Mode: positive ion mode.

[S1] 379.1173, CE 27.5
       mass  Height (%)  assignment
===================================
   235.0751           5 C16H11O2+
   239.1796           4
   247.0752           4 C17H11O2+
   263.0704           6 C17H11O3+
   265.0858           8 C17H13O3+
   276.0775           4
   277.0856           7 C18H13O3+
   291.0650           6 C18H11O4+ loss of C4H8O2
   293.0811           8 C18H13O4+ loss of C4H6O2
   303.0651           5 C19H11O4+ loss of C3H8O2
   304.0727           7 C19H12O4+•
   305.0803          12
   306.0880           5
   317.0809           5 C20H13O4+ loss of C2H6O2
   319.0965           7 C20H15O4+ loss of C2H4O2
   320.1040           8 C20H16O4+•
   321.0756          12 C19H13O5+ loss of C3H6O
   321.1122           5 C20H17O4+ loss of C2H2O2
   332.0679           6 C20H12O5+•
   333.0755          17 C20H13O5+ loss of C2H6O
   336.0989           9 C20H16O5+•
   347.0912          11 C21H15O5+ loss of CH4O
   348.0988          23 C21H16O5+•
   349.0698          14
   349.1073          11 C21H17O5+ loss of CH2O
   351.1227           7 C21H19O5+ loss of CO
   364.0940          13 C21H16O6+•
   379.1173         100 precursor
Result: Best ion formula, uncertain: C22H19O6+. Confidence 0.84.
Chance of each structure for C22H18O6 [M+H]+: Durmillone, COc1cc2c(=O)c(-c3ccc4c(c3)OCO4)coc2c2c1OC(C)(C)C=C2, p=10%; none of these, p=90%

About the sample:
Species named by the depositors: Schisandra chinensis
Instrument: Q Exactive
Title: Reference metabolome of Schisandra chinensis, several tissues, redundant spectra removed
